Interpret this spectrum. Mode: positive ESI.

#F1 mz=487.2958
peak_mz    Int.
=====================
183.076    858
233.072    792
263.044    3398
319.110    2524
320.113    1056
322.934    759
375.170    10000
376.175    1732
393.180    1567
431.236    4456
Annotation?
Ion C29H44O4P+, likely [M+H]+ of C29H43O4P; structure open. This scan alone may not settle the call. RT 406 s.
Annotated peaks: 431.236: C25H36O4P+ (C4H8 lost); 375.170: C21H28O4P+; 319.110: C17H20O4P+
Ranked candidates for C29H43O4P [M+H]+: CC(C)(C)c1cc2c(c(C(C)(C)C)c1)OP(=O)(O)Oc1c(cc(C(C)(C)C)cc1C(C)(C)C)C2 (0.31); C=CC(C)(C)c1ccc(OP(=O)(O)Oc2ccc(C(C)(C)C)cc2C(C)(C)C)c(C(C)(C)C)c1 (0.04); CC(C)(C)c1cc2c(c(C(C)(C)C)c1)OP1(C)(O2)Oc2cc(C(C)(C)C)cc(C(C)(C)C)c2O1 (0.03); not listed (0.62)

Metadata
Mass spectrometer: maXis
Sample metadata: run type: blank
Title: CMI - UVA Fecal Metabolomics 10.11.2018
Keywords: CMI, GNPS, Fecal, Metabolomics
